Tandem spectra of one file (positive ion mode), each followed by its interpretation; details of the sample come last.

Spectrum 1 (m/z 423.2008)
- 123.045|7 [C7H7O2+]
- 157.102|7 [C12H13+]
- 161.063|6
- 163.073|15
- 167.070|100 [C9H11O3+]
- 177.097|8
- 181.086|15 [C10H13O3+]
- 187.073|10
- 189.089|8 [C12H13O2+]
- 193.084|12
- 194.092|8
- 207.100|7
- 232.086|7
- 255.013|8 [C10H7O8+]
- 292.107|6
- 313.205|6
- 355.152|15 [C21H23O5+]
- 356.154|6
- 378.152|8
- 387.179|28 [C22H27O6+]
- 388.179|9
- 405.185|14
ID: Ion C22H31O8+, likely [M+H]+ of C22H30O8; structure open. Eluted at 181 s.
Structure candidates for C22H30O8 [M+H]+, most likely first: 5,5'-Dimethoxysecoisolariciresinol, COc1cc(CC(CO)C(CO)Cc2cc(OC)c(O)c(OC)c2)cc(OC)c1O (0.38); 1,4-bis(3,4,5-trimethoxyphenyl)butane-1,4-diol, COc1cc(C(O)CCC(O)c2cc(OC)c(OC)c(OC)c2)cc(OC)c1OC (0.07); OCCCCC(Cc1cc(O)c(O)c(O)c1)C(CCO)Cc1cc(O)c(O)c(O)c1 (0.05); other (0.50)

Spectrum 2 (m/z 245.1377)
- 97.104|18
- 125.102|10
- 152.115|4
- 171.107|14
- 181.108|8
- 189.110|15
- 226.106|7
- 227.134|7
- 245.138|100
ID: Ion formula probably C12H21O5+. Eluted at 179 s.

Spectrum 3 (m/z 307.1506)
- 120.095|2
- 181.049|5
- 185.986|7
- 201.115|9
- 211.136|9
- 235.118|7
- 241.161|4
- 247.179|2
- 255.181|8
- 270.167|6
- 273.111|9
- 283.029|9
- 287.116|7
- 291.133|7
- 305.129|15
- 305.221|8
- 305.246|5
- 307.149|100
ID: Ion formula probably C15H24NaO5+. A better scan would help confirm this. Eluted at 189 s.

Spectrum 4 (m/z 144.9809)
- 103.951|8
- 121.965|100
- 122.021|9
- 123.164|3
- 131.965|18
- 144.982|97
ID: Reads as inorganic or metal-containing ion. Eluted at 168 s.

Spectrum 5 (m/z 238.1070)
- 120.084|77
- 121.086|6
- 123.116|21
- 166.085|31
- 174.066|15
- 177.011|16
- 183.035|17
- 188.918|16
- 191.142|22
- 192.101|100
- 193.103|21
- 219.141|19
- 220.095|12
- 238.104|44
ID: Composition C12H16NO4+; not identified further. A better scan would help confirm this. Eluted at 167 s.

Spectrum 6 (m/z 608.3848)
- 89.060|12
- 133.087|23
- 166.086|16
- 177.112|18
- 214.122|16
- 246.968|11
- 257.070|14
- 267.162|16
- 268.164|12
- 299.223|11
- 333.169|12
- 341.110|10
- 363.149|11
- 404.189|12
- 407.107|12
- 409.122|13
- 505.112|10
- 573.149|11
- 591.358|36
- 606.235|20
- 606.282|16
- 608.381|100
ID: Ion formula probably C26H58NO14+. Eluted at 174 s.

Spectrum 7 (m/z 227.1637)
- 81.071|15 [C6H9+]
- 109.097|17
- 127.080|14
- 127.111|100 [C8H15O+]
- 139.112|27 [C9H15O+]
- 147.120|15
- 149.131|12 [C11H17+]
- 167.117|23
- 169.116|21
- 171.131|12
- 186.147|14
- 186.184|6
- 191.140|32
- 209.116|18
- 209.154|83 [C13H21O2+]
- 210.159|21
- 211.134|16 [C12H19O3+]
- 227.165|83 [C13H23O3+ precursor]
ID: Ion C13H23O3+, likely [M+H]+ of C13H22O3; structure open. Eluted at 176 s.
Structure candidates for C13H22O3 [M+H]+, most likely first: CC1CCC2(O)C(C)(C)CC(=O)CC2(C)O1 (0.05); 4-[(1R)-1-hydroxynonyl]-2H-furan-5-one, CCCCCCCCC(O)C1=CCOC1=O (0.03); 5-heptyl-5-hydroxy-3,4-dimethylfuran-2-one, CCCCCCCC1(O)OC(=O)C(C)=C1C (0.03); other (0.89)

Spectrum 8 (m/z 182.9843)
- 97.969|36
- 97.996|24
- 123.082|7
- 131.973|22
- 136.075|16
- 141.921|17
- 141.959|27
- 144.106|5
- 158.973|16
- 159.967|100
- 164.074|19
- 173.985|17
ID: Reads as inorganic or metal-containing ion. A better scan would help confirm this. Eluted at 187 s.

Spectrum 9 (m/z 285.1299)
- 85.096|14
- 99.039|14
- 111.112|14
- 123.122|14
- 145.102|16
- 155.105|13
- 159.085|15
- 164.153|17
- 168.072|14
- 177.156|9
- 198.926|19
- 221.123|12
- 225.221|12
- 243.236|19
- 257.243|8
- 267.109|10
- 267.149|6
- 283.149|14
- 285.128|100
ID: Ion formula probably C12H22NaO6+. Another ion of the same compound would help confirm this. Eluted at 182 s.

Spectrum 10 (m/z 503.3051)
- 87.043|3 [C4H7O2+]
- 89.058|7
- 133.086|36 [C6H13O3+]
- 134.091|6
- 165.018|2 [C8H5O4+]
- 177.111|43 [C8H17O4+]
- 178.117|4
- 181.045|4
- 221.135|8
- 235.039|3
- 239.150|3 [C10H23O6+]
- 253.171|3
- 265.165|4 [C12H25O6+]
- 283.169|2
- 289.077|3 [C8H17O11+]
- 325.089|3
- 353.221|4
- 415.260|4
- 459.296|2
- 460.273|3
- 463.208|3
- 503.304|100 [C22H47O12+ precursor]
ID: [M+H]+ of C22H46O12, probably undecaethylene glycol, OCCOCCOCCOCCOCCOCCOCCOCCOCCOCCOCCO. Class: Organooxygen compounds. Eluted at 167 s.
Structure candidates for C22H46O12 [M+H]+, most likely first: undecaethylene glycol, OCCOCCOCCOCCOCCOCCOCCOCCOCCOCCOCCO (0.83); other (0.17)

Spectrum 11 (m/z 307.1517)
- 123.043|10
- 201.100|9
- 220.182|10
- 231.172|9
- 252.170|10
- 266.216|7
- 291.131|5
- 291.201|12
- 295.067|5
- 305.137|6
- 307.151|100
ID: Ion formula probably C15H24NaO5+. A better scan would help confirm this. Eluted at 190 s.

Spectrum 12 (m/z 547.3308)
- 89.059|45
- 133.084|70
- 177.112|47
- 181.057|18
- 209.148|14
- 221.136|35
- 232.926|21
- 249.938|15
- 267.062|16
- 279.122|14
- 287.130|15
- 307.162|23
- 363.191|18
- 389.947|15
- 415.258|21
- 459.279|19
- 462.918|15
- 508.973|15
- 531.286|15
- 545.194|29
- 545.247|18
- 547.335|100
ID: Ion formula probably C24H51O13+. Eluted at 169 s.

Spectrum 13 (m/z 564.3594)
- 89.059|11 [C4H9O2+]
- 106.055|3
- 123.040|3
- 133.087|8 [C6H13O3+]
- 167.022|4
- 177.106|6
- 196.003|3
- 198.063|3
- 249.116|3
- 283.178|7
- 321.163|3
- 327.196|4
- 331.050|3
- 425.207|3
- 427.239|4
- 441.273|4
- 459.303|5
- 505.117|4
- 507.503|4
- 547.333|46 [C24H51O13+]
- 548.333|7
- 564.355|100 [C24H54NO13+ precursor]
ID: [M+NH4]+ of C24H50O13, probably dodecaethylene glycol, OCCOCCOCCOCCOCCOCCOCCOCCOCCOCCOCCOCCO. Class: Organooxygen compounds. A better scan would help confirm this. Eluted at 170 s.
Structure candidates for C24H50O13 [M+NH4]+, most likely first: dodecaethylene glycol, OCCOCCOCCOCCOCCOCCOCCOCCOCCOCCOCCOCCO (0.80); other (0.20)

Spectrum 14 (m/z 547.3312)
- 87.044|4 [C4H7O2+]
- 89.060|11 [C4H9O2+]
- 131.071|8 [C6H11O3+]
- 133.085|38 [C6H13O3+]
- 134.089|2
- 175.092|4
- 177.110|18
- 178.115|2
- 221.139|6 [C10H21O5+]
- 249.113|3 [C14H17O4+]
- 265.164|10 [C12H25O6+]
- 283.178|4
- 310.186|3
- 327.198|5
- 353.218|8 [C16H33O8+]
- 397.246|4
- 440.759|3
- 441.273|3 [C20H41O10+]
- 503.320|3
- 526.991|2
- 545.196|6
- 547.333|100 [C24H51O13+ precursor]
ID: Tentatively dodecaethylene glycol, OCCOCCOCCOCCOCCOCCOCCOCCOCCOCCOCCOCCO (C24H50O13, [M+H]+). Eluted at 171 s.
Structure candidates for C24H50O13 [M+H]+, most likely first: dodecaethylene glycol, OCCOCCOCCOCCOCCOCCOCCOCCOCCOCCOCCOCCO (0.67); other (0.33)

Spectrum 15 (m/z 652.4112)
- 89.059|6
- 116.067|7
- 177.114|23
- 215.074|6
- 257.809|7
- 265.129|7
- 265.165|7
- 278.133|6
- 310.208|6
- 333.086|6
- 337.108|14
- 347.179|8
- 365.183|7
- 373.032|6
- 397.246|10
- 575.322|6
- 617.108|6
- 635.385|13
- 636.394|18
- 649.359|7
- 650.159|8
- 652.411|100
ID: Composition C28H62NO15+; not identified further. A better scan would help confirm this. Eluted at 181 s.

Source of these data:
Sample origin: Homo sapiens
Acquired on: maXis
Study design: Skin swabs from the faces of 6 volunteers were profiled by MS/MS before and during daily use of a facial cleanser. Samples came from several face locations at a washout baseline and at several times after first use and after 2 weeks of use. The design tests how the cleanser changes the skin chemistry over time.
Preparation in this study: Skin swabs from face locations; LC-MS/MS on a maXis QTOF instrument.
Time: day 14, 84 hours after use
Treatment: Colgate facial cleanser
Material: facial skin swab
Title: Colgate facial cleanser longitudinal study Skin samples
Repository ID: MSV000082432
